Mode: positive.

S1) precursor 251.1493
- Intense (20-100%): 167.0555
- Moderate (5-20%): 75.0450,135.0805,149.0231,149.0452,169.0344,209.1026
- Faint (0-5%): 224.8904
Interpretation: Neutral losses: C3H6 to 209.1026. No confident formula. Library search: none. It comes off at 2.5 min.

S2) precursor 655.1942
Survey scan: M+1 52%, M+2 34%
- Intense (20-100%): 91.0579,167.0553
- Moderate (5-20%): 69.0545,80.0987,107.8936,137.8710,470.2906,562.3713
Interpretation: Reads as siloxane background ion. This scan alone may not settle the call. It comes off at 2.5 min.

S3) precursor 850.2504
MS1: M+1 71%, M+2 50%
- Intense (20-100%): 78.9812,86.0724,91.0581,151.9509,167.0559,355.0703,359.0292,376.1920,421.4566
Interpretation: Reads as siloxane background ion. This scan alone may not settle the call. It comes off at 2.5 min.

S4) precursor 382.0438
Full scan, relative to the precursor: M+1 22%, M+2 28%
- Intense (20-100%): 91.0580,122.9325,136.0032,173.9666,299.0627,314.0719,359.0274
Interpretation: Reads as siloxane background ion. It comes off at 2.4 min.

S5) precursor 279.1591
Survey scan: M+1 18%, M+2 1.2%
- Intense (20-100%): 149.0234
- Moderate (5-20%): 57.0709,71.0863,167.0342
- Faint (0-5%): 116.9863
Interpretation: [M+H]+ of C16H22O4; best candidate, uncertain: MEHP, CCCCC(CC)COC(=O)c1ccccc1C(=O)O. Class: Benzene and substituted derivatives. It comes off at 2.5 min.
Annotated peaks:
167.0342 C8H7O4+
149.0234 C8H5O3+
71.0863 C5H11+
57.0709 C4H9+
Structure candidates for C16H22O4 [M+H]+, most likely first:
0.55 MEHP, CCCCC(CC)COC(=O)c1ccccc1C(=O)O
0.08 Dibutyl phthalate, CCCCOC(=O)c1ccccc1C(=O)OCCCC
0.06 Octyl hydrogen phthalate, CCCCCCCCOC(=O)c1ccccc1C(=O)O
0.04 Diisobutyl phthalate, CC(C)COC(=O)c1ccccc1C(=O)OCC(C)C
0.27 none of these

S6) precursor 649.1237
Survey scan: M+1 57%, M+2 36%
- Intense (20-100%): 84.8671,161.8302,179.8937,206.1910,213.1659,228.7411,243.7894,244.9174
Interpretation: Reads as inorganic or metal-containing ion. It comes off at 2.5 min.

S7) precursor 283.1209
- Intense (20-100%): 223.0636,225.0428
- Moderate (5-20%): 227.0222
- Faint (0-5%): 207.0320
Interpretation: Reads as siloxane background ion. It comes off at 2.4 min.

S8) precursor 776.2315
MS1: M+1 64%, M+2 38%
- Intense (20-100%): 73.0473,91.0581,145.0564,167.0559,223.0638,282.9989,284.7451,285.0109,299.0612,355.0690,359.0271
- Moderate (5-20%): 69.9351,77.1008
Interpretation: Reads as siloxane background ion. It comes off at 2.5 min.

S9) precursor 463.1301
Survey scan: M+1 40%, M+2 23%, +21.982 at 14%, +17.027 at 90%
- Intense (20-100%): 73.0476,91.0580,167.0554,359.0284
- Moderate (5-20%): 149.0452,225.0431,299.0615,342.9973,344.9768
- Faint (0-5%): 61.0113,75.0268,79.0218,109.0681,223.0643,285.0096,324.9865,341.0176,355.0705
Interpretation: Ion formula probably C23H22F3N2O3S+. Class: Organooxygen compounds. It comes off at 2.4 min.
Annotated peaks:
91.0580 C4H11S+

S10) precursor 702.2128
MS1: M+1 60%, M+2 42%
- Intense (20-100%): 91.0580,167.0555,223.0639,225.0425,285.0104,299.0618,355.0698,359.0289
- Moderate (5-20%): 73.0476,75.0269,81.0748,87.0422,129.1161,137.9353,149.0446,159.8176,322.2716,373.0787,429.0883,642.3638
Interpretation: Reads as siloxane background ion. It comes off at 2.4 min.

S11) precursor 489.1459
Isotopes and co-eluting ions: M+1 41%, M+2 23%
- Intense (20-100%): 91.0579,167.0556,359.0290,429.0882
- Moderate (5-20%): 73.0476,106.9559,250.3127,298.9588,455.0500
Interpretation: Reads as siloxane background ion. It comes off at 2.4 min.

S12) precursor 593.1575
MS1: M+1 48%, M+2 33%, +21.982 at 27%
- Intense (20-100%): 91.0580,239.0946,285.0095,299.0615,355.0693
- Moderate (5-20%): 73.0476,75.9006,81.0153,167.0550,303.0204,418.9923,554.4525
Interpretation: Reads as siloxane background ion. It comes off at 2.5 min.

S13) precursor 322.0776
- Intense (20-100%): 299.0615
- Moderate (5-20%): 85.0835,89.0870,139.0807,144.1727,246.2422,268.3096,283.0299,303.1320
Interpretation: Reads as siloxane background ion. This scan alone may not settle the call. It comes off at 2.4 min.

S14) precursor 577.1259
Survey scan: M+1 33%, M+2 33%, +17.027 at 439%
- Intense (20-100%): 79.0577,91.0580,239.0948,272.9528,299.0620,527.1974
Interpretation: Reads as siloxane background ion. This scan alone may not settle the call. It comes off at 2.4 min.

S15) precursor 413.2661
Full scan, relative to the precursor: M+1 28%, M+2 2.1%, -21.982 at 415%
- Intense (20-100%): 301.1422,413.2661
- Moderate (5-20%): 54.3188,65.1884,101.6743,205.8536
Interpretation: Composition C24H38NaO4+; not identified further. This scan alone may not settle the call. It comes off at 2.5 min.

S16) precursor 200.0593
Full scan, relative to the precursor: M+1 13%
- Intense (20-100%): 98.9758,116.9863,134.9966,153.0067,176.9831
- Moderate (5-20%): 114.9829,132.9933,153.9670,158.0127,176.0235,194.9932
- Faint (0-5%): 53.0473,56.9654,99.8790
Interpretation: Likely calcium adduct ion: CaC8H13N2Na+. It comes off at 2.5 min.

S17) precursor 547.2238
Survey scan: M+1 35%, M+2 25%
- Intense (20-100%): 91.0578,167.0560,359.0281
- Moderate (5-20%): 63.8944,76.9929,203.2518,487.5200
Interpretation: Reads as siloxane background ion. It comes off at 2.4 min.

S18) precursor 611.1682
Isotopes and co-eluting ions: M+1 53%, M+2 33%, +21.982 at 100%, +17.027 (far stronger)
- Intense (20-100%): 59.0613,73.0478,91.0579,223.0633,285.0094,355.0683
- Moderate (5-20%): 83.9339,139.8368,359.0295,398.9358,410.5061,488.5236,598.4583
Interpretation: Reads as siloxane background ion. It comes off at 2.5 min.

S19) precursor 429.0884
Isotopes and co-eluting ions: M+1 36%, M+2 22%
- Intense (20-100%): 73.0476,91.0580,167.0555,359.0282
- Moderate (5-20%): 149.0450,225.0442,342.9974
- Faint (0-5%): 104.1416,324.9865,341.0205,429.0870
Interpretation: Reads as siloxane background ion. It comes off at 2.4 min.

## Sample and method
Organism or sample type: Homo sapiens
Mass spectrometer: Thermo Scientific Q Exactive Orbitrap
Study design: Phase I dose-escalation trial of intracerebroventricular transplantation of allogeneic neural stem cells in patients with secondary progressive multiple sclerosis. CSF was profiled by metabolomics and lipidomics at run-in and at follow-up times after transplantation to see time and dose responses.
Time: 12 months after transplantation
Material: cerebrospinal fluid
Method: lipidomics positive mode
Clinical group: secondary progressive multiple sclerosis
Treatment: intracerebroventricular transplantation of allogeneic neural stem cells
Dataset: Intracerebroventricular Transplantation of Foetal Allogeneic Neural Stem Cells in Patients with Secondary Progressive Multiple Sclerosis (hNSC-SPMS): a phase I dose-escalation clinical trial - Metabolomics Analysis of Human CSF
